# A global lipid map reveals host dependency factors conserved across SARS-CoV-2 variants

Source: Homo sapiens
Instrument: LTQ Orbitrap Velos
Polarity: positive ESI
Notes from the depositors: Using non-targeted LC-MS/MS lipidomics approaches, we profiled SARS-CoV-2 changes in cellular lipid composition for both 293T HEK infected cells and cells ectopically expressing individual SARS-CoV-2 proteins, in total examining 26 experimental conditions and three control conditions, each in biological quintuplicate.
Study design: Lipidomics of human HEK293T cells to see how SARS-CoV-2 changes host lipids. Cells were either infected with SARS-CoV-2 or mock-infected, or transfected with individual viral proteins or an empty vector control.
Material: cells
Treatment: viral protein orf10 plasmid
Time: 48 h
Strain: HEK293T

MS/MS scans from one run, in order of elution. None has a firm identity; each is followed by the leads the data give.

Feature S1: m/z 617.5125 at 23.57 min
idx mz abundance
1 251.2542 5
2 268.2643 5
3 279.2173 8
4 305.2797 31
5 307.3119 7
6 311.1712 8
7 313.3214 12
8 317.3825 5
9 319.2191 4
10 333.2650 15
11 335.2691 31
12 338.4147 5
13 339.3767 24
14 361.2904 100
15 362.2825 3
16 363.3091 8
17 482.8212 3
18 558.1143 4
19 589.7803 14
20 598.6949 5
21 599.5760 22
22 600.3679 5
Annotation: Best ion formula, uncertain: C37H70NaO5+. This ion alone may not settle the call.

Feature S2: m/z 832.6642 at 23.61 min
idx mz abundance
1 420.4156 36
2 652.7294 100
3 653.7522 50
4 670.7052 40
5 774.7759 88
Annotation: Best ion formula, uncertain: C48H91NNaO8+. This ion alone may not settle the call.

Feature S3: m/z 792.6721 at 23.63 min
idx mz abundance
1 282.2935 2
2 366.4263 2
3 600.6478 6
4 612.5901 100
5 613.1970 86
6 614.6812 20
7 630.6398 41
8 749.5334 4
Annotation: The ion is C48H90NO7+. A better scan would help confirm this.

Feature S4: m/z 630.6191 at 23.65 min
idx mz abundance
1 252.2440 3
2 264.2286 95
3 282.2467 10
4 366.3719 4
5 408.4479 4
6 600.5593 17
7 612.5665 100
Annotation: The ion is C42H80NO2+. A better scan would help confirm this. Much of the strong signal is not assigned to this ion.

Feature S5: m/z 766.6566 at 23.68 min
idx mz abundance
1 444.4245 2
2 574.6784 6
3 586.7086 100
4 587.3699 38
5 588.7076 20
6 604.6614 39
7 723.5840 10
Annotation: The ion is C46H88NO7+. A better scan would help confirm this. Much of the strong signal is not assigned to this ion.

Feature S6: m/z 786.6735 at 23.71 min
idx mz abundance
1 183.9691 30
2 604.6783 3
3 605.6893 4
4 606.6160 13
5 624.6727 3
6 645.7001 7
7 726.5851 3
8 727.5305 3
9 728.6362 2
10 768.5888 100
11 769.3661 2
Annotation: Best ion formula, uncertain: C46H90NO8+. The selected precursor is its M+2 isotope peak.

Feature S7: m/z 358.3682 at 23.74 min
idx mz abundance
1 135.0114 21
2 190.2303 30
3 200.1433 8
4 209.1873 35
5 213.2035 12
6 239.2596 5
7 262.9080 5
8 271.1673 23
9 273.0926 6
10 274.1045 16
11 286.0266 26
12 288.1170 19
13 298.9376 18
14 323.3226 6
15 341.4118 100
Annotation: Best ion formula, uncertain: C22H48NO2+.

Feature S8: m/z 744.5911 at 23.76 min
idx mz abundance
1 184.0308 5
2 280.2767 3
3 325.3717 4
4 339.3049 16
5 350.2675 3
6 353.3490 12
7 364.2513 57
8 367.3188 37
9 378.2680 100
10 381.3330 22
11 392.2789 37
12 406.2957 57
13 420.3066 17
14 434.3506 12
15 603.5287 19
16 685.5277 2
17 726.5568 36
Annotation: Best ion formula, uncertain: C42H83NO7P+. Class: Glycerophospholipids.
Peak formulas, by exact mass: 726.5568: C42H79O7P+•; 406.2957: C24H40NO4+; 392.2789: C23H38NO4+; 339.3049: C25H39+

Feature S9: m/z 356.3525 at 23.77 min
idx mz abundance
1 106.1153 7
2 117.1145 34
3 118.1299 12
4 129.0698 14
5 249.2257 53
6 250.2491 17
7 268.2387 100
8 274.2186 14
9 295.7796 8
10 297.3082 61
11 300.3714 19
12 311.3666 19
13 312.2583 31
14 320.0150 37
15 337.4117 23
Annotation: The ion is C22H46NO2+. Much of the strong signal is not assigned to this ion.

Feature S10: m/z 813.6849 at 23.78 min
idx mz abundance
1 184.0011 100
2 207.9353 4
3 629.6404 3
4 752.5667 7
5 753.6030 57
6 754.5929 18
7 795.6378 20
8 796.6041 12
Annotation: Probably SM 42:2;O2, C47H93N2O6P, as [M+H]+. A better scan would help confirm this.
Peak formulas, by exact mass: 753.6030: C44H84NO6P+•; 184.0011: C3H7NO6P+

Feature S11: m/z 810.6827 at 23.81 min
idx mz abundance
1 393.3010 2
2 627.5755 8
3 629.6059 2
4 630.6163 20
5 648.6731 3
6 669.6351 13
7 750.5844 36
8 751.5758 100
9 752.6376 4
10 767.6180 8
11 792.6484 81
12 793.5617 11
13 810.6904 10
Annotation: Best ion formula, uncertain: C48H92NO8+. A better scan would help confirm this. Much of the strong signal is not assigned to this ion.

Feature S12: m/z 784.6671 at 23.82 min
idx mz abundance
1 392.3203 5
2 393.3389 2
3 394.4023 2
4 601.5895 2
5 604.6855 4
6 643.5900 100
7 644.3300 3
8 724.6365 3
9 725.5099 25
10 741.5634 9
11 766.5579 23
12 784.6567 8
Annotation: Best ion formula, uncertain: C46H90NO8+. A better scan would help confirm this.
Peak formulas, by exact mass: 643.5900: C39H79O6+

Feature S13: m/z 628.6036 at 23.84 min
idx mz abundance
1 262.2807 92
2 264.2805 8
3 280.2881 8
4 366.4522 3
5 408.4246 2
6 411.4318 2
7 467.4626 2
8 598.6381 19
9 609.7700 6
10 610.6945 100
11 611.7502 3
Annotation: The ion is C42H78NO2+. A better scan would help confirm this. Much of the strong signal is not assigned to this ion.

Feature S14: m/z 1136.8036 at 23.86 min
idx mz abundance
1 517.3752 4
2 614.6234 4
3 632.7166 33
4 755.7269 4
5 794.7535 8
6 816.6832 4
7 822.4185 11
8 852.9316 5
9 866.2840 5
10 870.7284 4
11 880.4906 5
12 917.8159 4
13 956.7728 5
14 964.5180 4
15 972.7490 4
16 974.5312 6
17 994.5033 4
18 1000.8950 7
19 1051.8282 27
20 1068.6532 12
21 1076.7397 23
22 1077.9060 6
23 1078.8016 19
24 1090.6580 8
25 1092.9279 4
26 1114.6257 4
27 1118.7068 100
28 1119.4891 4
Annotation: Best ion formula, uncertain: C60H114NO18+. A better scan would help confirm this.

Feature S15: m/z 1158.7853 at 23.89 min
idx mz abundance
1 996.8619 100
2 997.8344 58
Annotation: Best ion formula, uncertain: C60H113NNaO18+. This ion alone may not settle the call.
